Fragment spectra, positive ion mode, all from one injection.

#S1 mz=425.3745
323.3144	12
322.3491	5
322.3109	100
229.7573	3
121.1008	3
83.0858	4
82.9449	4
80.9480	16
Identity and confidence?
[M+H]+ of C25H48N2O3; a weak lead is CCCCCCCCC=CCCCCCCCC(=O)NCCC[N+](C)(C)CC(=O)[O-] or something close to it. Likely class: Carboxylic acids and derivatives. RT 387 s.
Candidates for C25H48N2O3 [M+H]+, with the chance of each: CCCCCCCCC=CCCCCCCCC(=O)NCCC[N+](C)(C)CC(=O)[O-]: 61%; not listed: 39%
Fragment ions: 83.0858 = C6H11+; 322.3109 = C21H40NO+; 322.3491 = C22H44N+

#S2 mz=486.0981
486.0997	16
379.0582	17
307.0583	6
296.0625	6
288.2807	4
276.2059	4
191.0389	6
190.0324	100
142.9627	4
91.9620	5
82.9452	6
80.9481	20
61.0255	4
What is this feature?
Tentative composition C23H24N3O3S3+. A better scan would help confirm this. RT 389 s.
Fragment ions: 91.9620 = CH2NS2+; 142.9627 = C5H3OS2+; 190.0324 = C10H8NOS+; 379.0582 = C20H15N2O2S2+; 486.0997 = C23H24N3O3S3+ precursor

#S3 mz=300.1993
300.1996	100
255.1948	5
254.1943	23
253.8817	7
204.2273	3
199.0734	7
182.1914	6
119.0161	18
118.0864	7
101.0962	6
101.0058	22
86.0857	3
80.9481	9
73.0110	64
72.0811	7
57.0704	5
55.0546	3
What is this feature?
C16H30NO2S+; most likely C16H29NO2S as [M+H]+. No structure assigned. RT 389 s.
Candidates for C16H29NO2S [M+H]+, with the chance of each: CCCCCCCCCCCC1=NC(C)(C(=O)O)CS1 (in silico): 17%; not listed: 83%
Fragment ions: 55.0546 = C4H7+; 57.0704 = C4H9+; 72.0811 = C4H10N+; 73.0110 = C3H5S+; 101.0058 = C4H5OS+; 101.0962 = C6H13O+; 118.0864 = C5H12NO2+; 119.0161 = C4H7O2S+; 182.1914 = C12H24N+; 254.1943 = C15H28NS+; 300.1996 = C16H30NO2S+ precursor

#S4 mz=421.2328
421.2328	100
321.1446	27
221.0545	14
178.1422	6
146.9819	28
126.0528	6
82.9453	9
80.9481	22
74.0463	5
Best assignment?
C18H39NaO7P+; most likely C18H39O7P as [M+Na]+. No structure assigned. Likely class: Organic phosphoric acids and derivatives. A better scan would help confirm this. RT 390 s.
Candidates for C18H39O7P [M+Na]+, with the chance of each: Tri(butoxyethyl)phosphate, CCCCOCCOP(=O)(OCCOCCCC)OCCOCCCC: 16%; not listed: 84%
Fragment ions: 146.9819 = C2H5NaO4P+; 221.0545 = C6H15NaO5P+; 321.1446 = C12H27NaO6P+; 421.2328 = C18H39NaO7P+ precursor

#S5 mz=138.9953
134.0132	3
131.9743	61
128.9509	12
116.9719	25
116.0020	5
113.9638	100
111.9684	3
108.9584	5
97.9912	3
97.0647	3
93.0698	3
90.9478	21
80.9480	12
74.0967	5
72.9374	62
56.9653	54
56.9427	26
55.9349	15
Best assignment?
Reads as inorganic or metal-containing ion. RT 391 s.

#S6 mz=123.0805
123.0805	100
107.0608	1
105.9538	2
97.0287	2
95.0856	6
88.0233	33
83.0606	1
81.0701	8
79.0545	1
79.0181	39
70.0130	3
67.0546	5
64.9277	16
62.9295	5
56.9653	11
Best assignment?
C8H11O+; most likely C8H10O as [M+H]+. No structure assigned. RT 392 s.

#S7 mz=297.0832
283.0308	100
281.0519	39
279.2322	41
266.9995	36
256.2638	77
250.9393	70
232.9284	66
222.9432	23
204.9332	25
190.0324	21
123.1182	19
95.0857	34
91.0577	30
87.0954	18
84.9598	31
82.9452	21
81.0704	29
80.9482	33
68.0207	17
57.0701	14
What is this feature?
Reads as metal adduct ion. A better scan would help confirm this. RT 403 s.

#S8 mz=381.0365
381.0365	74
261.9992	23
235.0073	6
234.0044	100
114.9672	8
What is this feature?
Tentative composition C19H13N2O3S2+. RT 404 s.
Fragment ions: 114.9672 = C4H3S2+; 234.0044 = C11H8NOS2+; 261.9992 = C12H8NO2S2+; 381.0365 = C19H13N2O3S2+ precursor

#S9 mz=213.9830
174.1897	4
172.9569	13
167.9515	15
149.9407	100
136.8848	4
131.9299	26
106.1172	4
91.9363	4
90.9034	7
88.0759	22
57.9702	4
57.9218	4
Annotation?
Reads as inorganic or metal-containing ion. RT 416 s.

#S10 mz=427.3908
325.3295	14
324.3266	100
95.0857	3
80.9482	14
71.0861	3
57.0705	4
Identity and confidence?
[M+H]+ of C25H50N2O3; a weak lead is carboxymethyl-dimethyl-[3-(octadecanoylamino)propyl]azanium, CCCCCCCCCCCCCCCCCC(=O)NCCC[N+](C)(C)CC(=O)[O-] or something close to it. RT 416 s.
Candidates for C25H50N2O3 [M+H]+, with the chance of each: carboxymethyl-dimethyl-[3-(octadecanoylamino)propyl]azanium, CCCCCCCCCCCCCCCCCC(=O)NCCC[N+](C)(C)CC(=O)[O-]: 52%; CC(C)CCCCCCCCCCCCCCC(=O)NCCC[N+](C)(C)CC(=O)[O-]: 4%; not listed: 44%
Fragment ions: 324.3266 = C21H42NO+

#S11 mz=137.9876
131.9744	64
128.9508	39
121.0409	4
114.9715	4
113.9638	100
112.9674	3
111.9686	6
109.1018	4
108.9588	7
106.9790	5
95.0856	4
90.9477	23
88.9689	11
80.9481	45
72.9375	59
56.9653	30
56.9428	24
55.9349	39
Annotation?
Reads as inorganic or metal-containing ion. RT 423 s.

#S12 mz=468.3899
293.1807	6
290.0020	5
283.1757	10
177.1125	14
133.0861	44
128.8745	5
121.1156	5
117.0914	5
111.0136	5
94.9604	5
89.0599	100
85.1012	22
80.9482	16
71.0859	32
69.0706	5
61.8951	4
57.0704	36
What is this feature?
[M+NH4]+ of C24H50O7; a weak lead is Hexaethylene glycol monododecyl ether, CCCCCCCCCCCCOCCOCCOCCOCCOCCOCCO or something close to it. RT 424 s.
Candidates for C24H50O7 [M+NH4]+, with the chance of each: Hexaethylene glycol monododecyl ether, CCCCCCCCCCCCOCCOCCOCCOCCOCCOCCO: 33%; not listed: 67%
Fragment ions: 57.0704 = C4H9+; 69.0706 = C5H9+; 71.0859 = C5H11+; 85.1012 = C6H13+; 117.0914 = C6H13O2+; 283.1757 = C12H27O7+

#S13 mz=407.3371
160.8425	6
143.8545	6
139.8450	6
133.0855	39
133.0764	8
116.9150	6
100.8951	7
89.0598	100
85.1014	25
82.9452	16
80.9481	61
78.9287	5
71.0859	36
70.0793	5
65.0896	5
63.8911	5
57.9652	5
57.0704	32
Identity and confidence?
Tentative composition C22H47O6+. Another ion of the same compound would help confirm this. RT 424 s.
Fragment ions: 57.0704 = C4H9+; 71.0859 = C5H11+; 85.1014 = C6H13+

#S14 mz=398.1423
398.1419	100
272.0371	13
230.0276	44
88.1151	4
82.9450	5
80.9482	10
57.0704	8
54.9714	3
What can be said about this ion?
Tentative composition C22H24NO4S+. RT 428 s.
Fragment ions: 57.0704 = C4H9+; 230.0276 = C12H8NO2S+; 272.0371 = C14H10NO3S+; 398.1419 = C22H24NO4S+ precursor

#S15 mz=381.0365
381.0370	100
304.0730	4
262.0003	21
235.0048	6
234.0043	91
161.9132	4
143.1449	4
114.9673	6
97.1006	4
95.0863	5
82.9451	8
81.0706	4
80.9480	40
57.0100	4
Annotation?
Tentative composition C19H13N2O3S2+. RT 435 s.
Fragment ions: 114.9673 = C4H3S2+; 234.0043 = C11H8NOS2+; 262.0003 = C12H8NO2S2+; 381.0370 = C19H13N2O3S2+ precursor

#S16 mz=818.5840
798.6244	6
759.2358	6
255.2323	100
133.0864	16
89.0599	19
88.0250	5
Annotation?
[M+NH4]+ of C40H80O15; probably CCCCCCCCCCCCCC(=O)OCCOCCOCCOCCOCCOCCOCCOCCOCCOCCOCCOCCOCCO or a near isomer. Likely class: Fatty Acyls. RT 438 s.
Candidates for C40H80O15 [M+NH4]+, with the chance of each: CCCCCCCCCCCCCC(=O)OCCOCCOCCOCCOCCOCCOCCOCCOCCOCCOCCOCCOCCO: 76%; not listed: 24%
Fragment ions: 89.0599 = C4H9O2+; 133.0864 = C6H13O3+; 255.2323 = C16H31O2+

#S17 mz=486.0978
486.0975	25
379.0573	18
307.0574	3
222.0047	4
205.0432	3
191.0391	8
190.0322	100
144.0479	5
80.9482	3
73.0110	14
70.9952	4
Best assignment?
C23H24N3O3S3+; most likely C23H23N3O3S3 as [M+H]+. No structure assigned. RT 441 s.
Fragment ions: 73.0110 = C3H5S+; 144.0479 = C6H10NOS+; 190.0322 = C10H8NOS+; 379.0573 = C20H15N2O2S2+; 486.0975 = C23H24N3O3S3+ precursor

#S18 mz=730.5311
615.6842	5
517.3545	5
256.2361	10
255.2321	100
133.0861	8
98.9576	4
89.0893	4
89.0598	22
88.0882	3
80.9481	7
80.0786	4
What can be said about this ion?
[M+NH4]+ of C36H72O13; probably CCCCCCCCCCCCCC(=O)OCCOCCOCCOCCOCCOCCOCCOCCOCCOCCOCCO or a near isomer. Likely class: Fatty Acyls. RT 441 s.
Candidates for C36H72O13 [M+NH4]+, with the chance of each: CCCCCCCCCCCCCC(=O)OCCOCCOCCOCCOCCOCCOCCOCCOCCOCCOCCO: 72%; not listed: 28%
Fragment ions: 89.0598 = C4H9O2+; 133.0861 = C6H13O3+; 255.2321 = C16H31O2+

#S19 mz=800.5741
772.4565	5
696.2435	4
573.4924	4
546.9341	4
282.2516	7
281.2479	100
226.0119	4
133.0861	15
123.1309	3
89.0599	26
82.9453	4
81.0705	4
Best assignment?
C40H82NO14+; most likely C40H78O14 as [M+NH4]+. No structure assigned. RT 448 s.
Candidates for C40H78O14 [M+NH4]+, with the chance of each: CCCCCCC=CCCCCCCCC(=O)OCCOCCOCCOCCOCCOCCOCCOCCOCCOCCOCCOCCO (in silico): 13%; CCCCCCC(O)CC=CCCCCCCCC(=O)OCCOCCOCCOCCOCCOCCOCCOCCOCCOCCOCCO (in silico): 4%; not listed: 83%
Fragment ions: 81.0705 = C6H9+; 89.0599 = C4H9O2+; 133.0861 = C6H13O3+; 281.2479 = C18H33O2+

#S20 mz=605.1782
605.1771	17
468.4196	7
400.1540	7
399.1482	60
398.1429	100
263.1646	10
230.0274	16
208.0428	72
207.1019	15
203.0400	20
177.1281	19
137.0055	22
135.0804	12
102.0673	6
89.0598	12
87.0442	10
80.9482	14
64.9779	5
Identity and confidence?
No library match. No confident formula. RT 450 s.

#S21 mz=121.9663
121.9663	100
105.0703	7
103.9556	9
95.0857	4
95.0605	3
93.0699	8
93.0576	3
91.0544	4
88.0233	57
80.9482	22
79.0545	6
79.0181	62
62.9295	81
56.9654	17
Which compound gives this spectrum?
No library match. No confident formula. Precursor loses H2O to 103.9556. RT 451 s.

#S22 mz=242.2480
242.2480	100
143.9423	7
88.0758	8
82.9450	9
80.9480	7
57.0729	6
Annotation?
Tentative composition C15H32NO+. RT 464 s.

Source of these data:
Acquired on: Q Exactive
Run type: standard
Treatment: iron added
Dataset: Cheese culture extracts 20190516
MassIVE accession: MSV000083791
